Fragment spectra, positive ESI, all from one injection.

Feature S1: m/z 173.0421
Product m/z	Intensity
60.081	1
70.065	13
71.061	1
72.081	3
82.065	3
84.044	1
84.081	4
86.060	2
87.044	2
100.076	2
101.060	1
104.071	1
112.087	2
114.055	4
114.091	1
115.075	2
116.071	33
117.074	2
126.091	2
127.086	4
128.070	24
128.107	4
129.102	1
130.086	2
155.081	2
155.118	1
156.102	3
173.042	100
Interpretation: Small ions: 87.044 C4H7O2+. RT = 16 s

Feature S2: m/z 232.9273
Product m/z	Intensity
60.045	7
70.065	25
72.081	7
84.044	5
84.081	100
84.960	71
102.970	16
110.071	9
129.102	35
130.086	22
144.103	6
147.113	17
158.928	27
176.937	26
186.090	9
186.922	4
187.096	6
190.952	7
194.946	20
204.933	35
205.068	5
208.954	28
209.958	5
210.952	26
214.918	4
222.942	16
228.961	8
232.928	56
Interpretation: Neutral losses: CO to 204.933, C2H2O3 to 158.928. RT = 14 s

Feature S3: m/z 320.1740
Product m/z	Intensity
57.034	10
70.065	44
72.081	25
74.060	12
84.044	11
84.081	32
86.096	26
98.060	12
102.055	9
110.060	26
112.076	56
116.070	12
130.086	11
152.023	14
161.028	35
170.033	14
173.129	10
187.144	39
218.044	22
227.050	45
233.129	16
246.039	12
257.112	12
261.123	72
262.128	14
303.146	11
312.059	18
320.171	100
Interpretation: Small ions: 116.070 C5H10NO2+, 112.076 C6H10NO+, 102.055 C4H8NO2+, 86.096 C5H12N+, 84.081 C5H10N+, 84.044 C4H6NO+, 74.060 C3H8NO+, 72.081 C4H10N+, 70.065 C4H8N+, 57.034 C3H5O+. Possible markers: 86.096 (leucine or isoleucine immonium), 84.081 (lysine or pipecolate immonium), 84.044 (glutamate or glutamine fragment). RT = 28 s

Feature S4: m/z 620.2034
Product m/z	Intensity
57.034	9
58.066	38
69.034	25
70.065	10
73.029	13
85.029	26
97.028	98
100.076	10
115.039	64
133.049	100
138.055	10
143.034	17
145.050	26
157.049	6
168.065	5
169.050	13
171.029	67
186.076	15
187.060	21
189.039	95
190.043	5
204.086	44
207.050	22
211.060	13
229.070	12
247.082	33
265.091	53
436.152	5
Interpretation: Ion formula probably C22H38NO19+. RT = 28 s.
Annotated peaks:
- 57.034 C3H5O+
- 69.034 C4H5O+
- 73.029 C3H5O2+
- 85.029 C4H5O2+
- 97.028 C5H5O2+
- 115.039 C5H7O3+
- 133.049 C5H9O4+
- 143.034 C6H7O4+
- 145.050 C6H9O4+
- 157.049 C7H9O4+
- 168.065 C8H10NO3+
- 169.050 C8H9O4+
- 171.029 C7H7O5+
- 186.076 C8H12NO4+
- 187.060 C8H11O5+
- 189.039 C7H9O6+
- 204.086 C8H14NO5+
- 207.050 C7H11O7+
- 211.060 C10H11O5+
- 229.070 C10H13O6+
- 247.082 C10H15O7+
- 265.091 C10H17O8+

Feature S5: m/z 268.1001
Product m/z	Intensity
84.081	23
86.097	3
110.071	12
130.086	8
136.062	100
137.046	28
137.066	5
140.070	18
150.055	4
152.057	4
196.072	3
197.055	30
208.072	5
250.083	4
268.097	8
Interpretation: Small ions: 130.086 C6H12NO2+, 110.071 C5H8N3+, 84.081 C5H10N+. Possible markers: 84.081 (lysine or pipecolate immonium). RT = 24 s

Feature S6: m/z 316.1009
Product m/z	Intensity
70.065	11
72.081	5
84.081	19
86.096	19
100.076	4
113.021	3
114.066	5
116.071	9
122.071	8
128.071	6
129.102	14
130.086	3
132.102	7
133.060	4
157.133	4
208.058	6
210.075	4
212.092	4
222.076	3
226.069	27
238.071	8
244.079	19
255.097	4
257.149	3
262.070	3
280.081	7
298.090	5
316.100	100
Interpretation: Ion C11H19NNaO8+, likely [M+Na]+ of C11H19NO8; structure open. RT = 25 s.
Annotated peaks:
- 70.065 C4H8N+
- 72.081 C4H10N+
- 84.081 C5H10N+
- 86.096 C5H12N+
- 100.076 C5H10NO+
- 113.021 C3H6NaO3+
- 116.071 C5H10NO2+
- 128.071 C6H10NO2+ loss of C5H9NaO6
- 130.086 C6H12NO2+ loss of C5H7NaO6
- 132.102 C6H14NO2+ loss of C5H5NaO6
- 208.058 C8H11NNaO4+ loss of C3H8O4
- 210.075 C8H13NNaO4+ loss of C3H6O4
- 212.092 C10H14NO4+ loss of CH5NaO4
- 222.076 C11H12NO4+ loss of H7NaO4
- 226.069 C8H13NNaO5+ loss of C3H6O3
- 238.071 C11H12NO5+ loss of H7NaO3
- 244.079 C8H15NNaO6+ loss of C3H4O2
- 298.090 C11H17NNaO7+ loss of H2O
- 316.100 precursor
Possible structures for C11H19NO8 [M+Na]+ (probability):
- N-Acetylmuramic Acid, CC(=O)NC1C(O)OC(CO)C(O)C1OC(C)C(=O)O (0.18)
- CC(=O)N(C(=O)C(C)O)C1C(O)OC(CO)C(O)C1O (in silico) (0.03)
- other (0.79)

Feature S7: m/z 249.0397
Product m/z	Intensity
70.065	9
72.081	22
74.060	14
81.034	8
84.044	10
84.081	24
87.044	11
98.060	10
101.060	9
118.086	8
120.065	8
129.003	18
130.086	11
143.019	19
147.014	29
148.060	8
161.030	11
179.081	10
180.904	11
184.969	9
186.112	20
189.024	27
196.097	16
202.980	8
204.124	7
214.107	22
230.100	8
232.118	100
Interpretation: Small ions: 120.065 C4H10NO3+, 98.060 C5H8NO+, 84.044 C4H6NO+, 81.034 C5H5O+, 74.060 C3H8NO+, 72.081 C4H10N+, 70.065 C4H8N+. RT = 18 s

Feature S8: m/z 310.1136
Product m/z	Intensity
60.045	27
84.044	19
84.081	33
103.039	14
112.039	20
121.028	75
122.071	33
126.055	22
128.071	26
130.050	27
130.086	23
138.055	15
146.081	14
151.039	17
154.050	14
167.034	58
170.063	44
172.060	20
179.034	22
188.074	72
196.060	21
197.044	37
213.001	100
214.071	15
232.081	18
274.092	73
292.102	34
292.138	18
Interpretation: Composition C11H20NO9+; not identified further. RT = 19 s.
Annotated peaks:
- 60.045 C2H6NO+
- 84.044 C4H6NO+
- 84.081 C5H10N+
- 103.039 C4H7O3+
- 112.039 C5H6NO2+ loss of C6H14O7
- 121.028 C7H5O2+ loss of C4H15NO7
- 126.055 C6H8NO2+ loss of C5H12O7
- 128.071 C6H10NO2+ loss of C5H10O7
- 130.050 C5H8NO3+ loss of C6H12O6
- 130.086 C6H12NO2+ loss of C5H8O7
- 138.055 C7H8NO2+ loss of C4H12O7
- 146.081 C6H12NO3+ loss of C5H8O6
- 151.039 C8H7O3+ loss of C3H13NO6
- 154.050 C7H8NO3+ loss of C4H12O6
- 167.034 C8H7O4+ loss of C3H13NO5
- 172.060 C7H10NO4+ loss of C4H10O5
- 179.034 C9H7O4+ loss of C2H13NO5
- 196.060 C9H10NO4+ loss of C2H10O5
- 197.044 C9H9O5+ loss of C2H11NO4
- 214.071 C9H12NO5+ loss of C2H8O4
- 232.081 C9H14NO6+ loss of C2H6O3
- 274.092 C11H16NO7+ loss of 2 H2O
- 292.102 C11H18NO8+ loss of H2O

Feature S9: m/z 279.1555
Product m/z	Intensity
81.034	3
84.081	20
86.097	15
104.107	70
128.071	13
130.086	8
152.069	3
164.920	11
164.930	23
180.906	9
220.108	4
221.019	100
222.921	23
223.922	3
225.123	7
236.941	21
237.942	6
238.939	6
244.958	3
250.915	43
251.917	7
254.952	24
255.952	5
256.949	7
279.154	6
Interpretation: Composition C11H23N2O6+; not identified further. A better scan would help confirm this. Much of the strong signal is not assigned to this ion. RT = 14 s

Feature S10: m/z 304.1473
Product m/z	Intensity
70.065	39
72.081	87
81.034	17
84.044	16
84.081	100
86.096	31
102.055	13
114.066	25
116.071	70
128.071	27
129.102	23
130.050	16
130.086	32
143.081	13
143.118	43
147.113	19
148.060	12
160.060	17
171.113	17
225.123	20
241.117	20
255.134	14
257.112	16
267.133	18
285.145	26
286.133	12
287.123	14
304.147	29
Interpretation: Ranked ion formulas (unconfirmed): C17H23NO2P+ (score 0.39, explains 53%). Small ions: 147.113 C6H15N2O2+, 143.118 C7H15N2O+, 130.086 C6H12NO2+, 116.071 C5H10NO2+, 114.066 C4H8N3O+, 102.055 C4H8NO2+, 86.096 C5H12N+, 84.081 C5H10N+, 84.044 C4H6NO+, 81.034 C5H5O+, 72.081 C4H10N+, 70.065 C4H8N+. Possible markers: 86.096 (leucine or isoleucine immonium), 84.081 (lysine or pipecolate immonium), 84.044 (glutamate or glutamine fragment). RT = 22 s

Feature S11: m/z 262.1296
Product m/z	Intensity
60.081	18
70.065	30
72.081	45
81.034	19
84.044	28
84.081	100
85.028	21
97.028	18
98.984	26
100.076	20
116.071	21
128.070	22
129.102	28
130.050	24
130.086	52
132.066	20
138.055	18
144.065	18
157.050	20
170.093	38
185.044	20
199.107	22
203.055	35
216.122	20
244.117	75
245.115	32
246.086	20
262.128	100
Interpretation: Ion formula probably C11H20NO6+. RT = 21 s.
Annotated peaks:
- 60.081 C3H10N+
- 70.065 C4H8N+ loss of C7H12O6
- 72.081 C4H10N+ loss of C7H10O6
- 81.034 C5H5O+ loss of C6H15NO5
- 84.044 C4H6NO+ loss of C7H14O5
- 84.081 C5H10N+ loss of C6H10O6
- 85.028 C4H5O2+ loss of C7H15NO4
- 97.028 C5H5O2+ loss of C6H15NO4
- 100.076 C5H10NO+ loss of C6H10O5
- 116.071 C5H10NO2+ loss of C6H10O4
- 128.070 C6H10NO2+ loss of C5H10O4
- 130.050 C5H8NO3+ loss of C6H12O3
- 130.086 C6H12NO2+ loss of C5H8O4
- 132.066 C5H10NO3+ loss of C6H10O3
- 138.055 C7H8NO2+ loss of C4H12O4
- 144.065 C6H10NO3+ loss of C5H10O3
- 157.050 C7H9O4+ loss of C4H11NO2
- 185.044 C8H9O5+ loss of C3H11NO
- 203.055 C8H11O6+ loss of C3H9N
- 216.122 C10H18NO4+ loss of CH2O2
- 244.117 C11H18NO5+ loss of H2O
- 262.128 precursor

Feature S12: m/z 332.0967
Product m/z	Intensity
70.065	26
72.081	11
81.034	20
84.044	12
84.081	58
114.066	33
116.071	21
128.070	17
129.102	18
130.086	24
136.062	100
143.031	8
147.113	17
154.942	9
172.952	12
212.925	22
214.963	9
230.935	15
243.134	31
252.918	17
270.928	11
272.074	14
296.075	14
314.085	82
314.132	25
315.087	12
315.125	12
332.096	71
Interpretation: Ion formula probably C11H19NNaO9+. A better scan would help confirm this. RT = 20 s

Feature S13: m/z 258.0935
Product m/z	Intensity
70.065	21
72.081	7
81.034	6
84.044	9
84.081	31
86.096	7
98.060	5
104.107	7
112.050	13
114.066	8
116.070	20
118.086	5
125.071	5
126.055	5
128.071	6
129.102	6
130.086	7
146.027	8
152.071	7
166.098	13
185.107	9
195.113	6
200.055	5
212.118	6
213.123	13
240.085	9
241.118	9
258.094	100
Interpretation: Ion formula probably C9H17NNaO6+. Another ion of the same compound would help confirm this. RT = 23 s.
Annotated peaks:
- 70.065 C4H8N+ loss of C5H9NaO6
- 72.081 C4H10N+ loss of C5H7NaO6
- 81.034 C5H5O+ loss of C4H12NNaO5
- 84.044 C4H6NO+ loss of C5H11NaO5
- 84.081 C5H10N+ loss of C4H7NaO6
- 86.096 C5H12N+ loss of C4H5NaO6
- 98.060 C5H8NO+ loss of C4H9NaO5
- 104.107 C5H14NO+ loss of C4H3NaO5
- 116.070 C5H10NO2+ loss of C4H7NaO4
- 118.086 C5H12NO2+ loss of C4H5NaO4
- 126.055 C6H8NO2+ loss of C3H9NaO4
- 128.071 C6H10NO2+ loss of C3H7NaO4
- 130.086 C6H12NO2+ loss of C3H5NaO4
- 152.071 C8H10NO2+ loss of CH7NaO4
- 240.085 C9H15NNaO5+ loss of H2O
- 258.094 precursor

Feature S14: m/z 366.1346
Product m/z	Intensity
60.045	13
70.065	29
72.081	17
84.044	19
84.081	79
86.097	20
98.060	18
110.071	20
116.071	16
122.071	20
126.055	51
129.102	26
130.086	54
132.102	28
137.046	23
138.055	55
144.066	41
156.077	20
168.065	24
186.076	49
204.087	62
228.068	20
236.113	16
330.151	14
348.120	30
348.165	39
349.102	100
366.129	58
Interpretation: Small ions: 156.077 C6H10N3O2+, 144.066 C6H10NO3+, 138.055 C7H8NO2+, 130.086 C6H12NO2+, 126.055 C6H8NO2+, 122.071 C6H8N3+, 116.071 C5H10NO2+, 110.071 C5H8N3+, 98.060 C5H8NO+, 86.097 C5H12N+, 84.081 C5H10N+, 84.044 C4H6NO+, 72.081 C4H10N+, 70.065 C4H8N+, 60.045 C2H6NO+. Possible markers: 110.071 (histidine immonium), 86.097 (leucine or isoleucine immonium), 84.081 (lysine or pipecolate immonium). RT = 22 s

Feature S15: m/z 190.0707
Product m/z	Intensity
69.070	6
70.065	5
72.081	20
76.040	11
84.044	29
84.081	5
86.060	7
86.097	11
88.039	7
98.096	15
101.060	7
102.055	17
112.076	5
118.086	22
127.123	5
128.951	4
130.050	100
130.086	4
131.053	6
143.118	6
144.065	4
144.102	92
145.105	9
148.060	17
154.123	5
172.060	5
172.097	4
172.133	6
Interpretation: Tentatively N-acetyl-dl-glutamic acid, CC(=O)NC(CCC(=O)O)C(=O)O or a related isomer (C7H11NO5, [M+H]+). Class: Carboxylic acids and derivatives. RT = 25 s.
Annotated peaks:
- 69.070 C5H9+ loss of C2H3NO5
- 70.065 C4H8N+ loss of C3H4O5
- 72.081 C4H10N+ loss of C3H2O5
- 76.040 C2H6NO2+ loss of C5H6O3
- 84.044 C4H6NO+ loss of C3H6O4
- 84.081 C5H10N+ loss of C2H2O5
- 86.060 C4H8NO+ loss of C3H4O4
- 88.039 C3H6NO2+ loss of C4H6O3
- 101.060 C5H9O2+ loss of C2H3NO3
- 102.055 C4H8NO2+ loss of C3H4O3
- 112.076 C6H10NO+ loss of CH2O4
- 118.086 C5H12NO2+ loss of C2O3
- 130.050 C5H8NO3+ loss of C2H4O2
- 144.065 C6H10NO3+ loss of CH2O2
- 148.060 C5H10NO4+ loss of C2H2O
- 172.060 C7H10NO4+ loss of H2O
Possible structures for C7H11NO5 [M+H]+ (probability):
- N-acetyl-dl-glutamic acid, CC(=O)NC(CCC(=O)O)C(=O)O (0.45)
- other (0.55)

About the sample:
Species: Mus musculus
Acquired on: Q Exactive
Preparation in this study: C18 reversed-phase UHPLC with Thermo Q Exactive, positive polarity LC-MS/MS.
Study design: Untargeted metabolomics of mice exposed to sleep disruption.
Treatment: sleep disruption (group not specified)
Strain: C57BL/6N
Method: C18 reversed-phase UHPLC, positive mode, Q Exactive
Title: ONR MouseStudy
MassIVE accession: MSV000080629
